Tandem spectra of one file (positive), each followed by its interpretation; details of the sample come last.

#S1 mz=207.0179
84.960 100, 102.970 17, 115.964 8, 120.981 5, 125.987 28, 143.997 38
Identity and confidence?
Likely inorganic or metal-containing ion. (p = 0.80). tR 0.7 min.

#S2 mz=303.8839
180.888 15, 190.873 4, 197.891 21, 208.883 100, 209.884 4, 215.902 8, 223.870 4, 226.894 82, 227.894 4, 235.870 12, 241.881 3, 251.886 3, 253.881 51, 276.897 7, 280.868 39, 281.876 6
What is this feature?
Likely inorganic or metal-containing ion. (p = 0.80). tR 0.7 min.

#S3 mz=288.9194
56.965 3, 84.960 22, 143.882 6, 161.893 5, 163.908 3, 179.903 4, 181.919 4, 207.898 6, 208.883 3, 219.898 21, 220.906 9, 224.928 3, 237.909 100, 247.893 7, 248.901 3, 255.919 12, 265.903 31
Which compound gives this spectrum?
Likely inorganic or metal-containing ion. (p = 0.80). tR 0.7 min.

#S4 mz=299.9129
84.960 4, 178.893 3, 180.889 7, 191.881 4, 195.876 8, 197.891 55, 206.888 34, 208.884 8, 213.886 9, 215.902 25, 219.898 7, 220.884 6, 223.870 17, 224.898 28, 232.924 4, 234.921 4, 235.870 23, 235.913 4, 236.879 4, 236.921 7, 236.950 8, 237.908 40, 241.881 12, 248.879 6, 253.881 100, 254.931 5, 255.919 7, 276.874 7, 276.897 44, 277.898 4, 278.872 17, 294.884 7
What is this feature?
Likely inorganic or metal-containing ion. (p = 0.80). tR 0.7 min.

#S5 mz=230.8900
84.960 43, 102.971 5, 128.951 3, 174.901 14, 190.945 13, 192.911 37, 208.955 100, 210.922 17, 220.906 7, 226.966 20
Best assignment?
Likely inorganic or metal-containing ion. (p = 0.80). tR 0.7 min.

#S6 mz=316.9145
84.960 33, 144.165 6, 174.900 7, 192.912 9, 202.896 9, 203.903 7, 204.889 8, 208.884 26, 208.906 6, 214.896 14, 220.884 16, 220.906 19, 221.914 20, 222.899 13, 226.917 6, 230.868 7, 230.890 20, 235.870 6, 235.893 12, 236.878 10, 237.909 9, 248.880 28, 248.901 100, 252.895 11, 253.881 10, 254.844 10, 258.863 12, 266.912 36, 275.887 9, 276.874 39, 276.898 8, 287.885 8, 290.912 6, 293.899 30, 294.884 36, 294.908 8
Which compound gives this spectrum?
Likely inorganic or metal-containing ion. (p = 0.65). tR 0.8 min.

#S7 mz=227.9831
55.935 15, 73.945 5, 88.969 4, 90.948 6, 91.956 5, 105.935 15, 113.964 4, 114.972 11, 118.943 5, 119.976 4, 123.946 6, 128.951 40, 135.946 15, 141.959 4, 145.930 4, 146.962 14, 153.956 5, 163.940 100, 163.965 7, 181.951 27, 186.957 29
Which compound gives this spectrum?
Likely inorganic or metal-containing ion. (p = 0.80). tR 0.8 min.

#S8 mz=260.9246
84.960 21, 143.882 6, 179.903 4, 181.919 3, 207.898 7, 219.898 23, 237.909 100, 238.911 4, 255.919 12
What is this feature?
Likely inorganic or metal-containing ion. (p = 0.80). tR 0.8 min.

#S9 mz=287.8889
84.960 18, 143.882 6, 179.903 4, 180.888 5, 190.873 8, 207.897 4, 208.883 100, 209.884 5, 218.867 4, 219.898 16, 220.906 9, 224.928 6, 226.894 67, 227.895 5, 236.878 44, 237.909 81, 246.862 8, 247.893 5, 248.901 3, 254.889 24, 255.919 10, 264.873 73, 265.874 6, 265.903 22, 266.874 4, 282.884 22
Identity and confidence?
Likely inorganic or metal-containing ion. (p = 0.80). tR 0.8 min.

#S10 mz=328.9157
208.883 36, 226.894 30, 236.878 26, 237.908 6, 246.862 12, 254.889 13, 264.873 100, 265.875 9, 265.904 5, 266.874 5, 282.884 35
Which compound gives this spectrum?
Likely inorganic or metal-containing ion. (p = 0.80). tR 0.8 min.

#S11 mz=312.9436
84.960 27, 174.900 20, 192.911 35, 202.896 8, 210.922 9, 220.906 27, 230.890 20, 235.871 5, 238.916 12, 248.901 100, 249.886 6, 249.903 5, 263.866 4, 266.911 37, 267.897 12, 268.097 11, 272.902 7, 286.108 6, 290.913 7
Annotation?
Likely inorganic or metal-containing ion. (p = 0.80). tR 0.8 min.

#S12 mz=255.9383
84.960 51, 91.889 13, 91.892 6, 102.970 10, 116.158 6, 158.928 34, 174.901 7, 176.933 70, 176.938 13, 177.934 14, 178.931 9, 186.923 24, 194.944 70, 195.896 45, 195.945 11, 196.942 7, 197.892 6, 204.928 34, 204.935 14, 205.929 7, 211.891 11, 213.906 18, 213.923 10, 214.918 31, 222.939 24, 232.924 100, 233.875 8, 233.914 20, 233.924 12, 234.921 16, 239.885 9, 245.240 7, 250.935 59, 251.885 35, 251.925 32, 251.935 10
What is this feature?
Likely inorganic or metal-containing ion. (p = 0.80). tR 0.8 min.

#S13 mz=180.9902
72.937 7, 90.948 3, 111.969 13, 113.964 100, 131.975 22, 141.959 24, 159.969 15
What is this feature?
Likely inorganic or metal-containing ion. (p = 0.80). tR 0.8 min.

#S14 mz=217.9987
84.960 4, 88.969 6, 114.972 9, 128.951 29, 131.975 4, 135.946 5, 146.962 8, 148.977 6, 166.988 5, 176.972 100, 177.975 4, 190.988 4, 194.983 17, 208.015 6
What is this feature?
Likely inorganic or metal-containing ion. (p = 0.80). tR 0.8 min.

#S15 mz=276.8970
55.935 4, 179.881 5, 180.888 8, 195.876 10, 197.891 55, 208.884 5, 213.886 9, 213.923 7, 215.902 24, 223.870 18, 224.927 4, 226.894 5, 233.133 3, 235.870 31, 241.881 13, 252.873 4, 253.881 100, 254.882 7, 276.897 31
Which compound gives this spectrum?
Likely inorganic or metal-containing ion. (p = 0.80). tR 0.8 min.
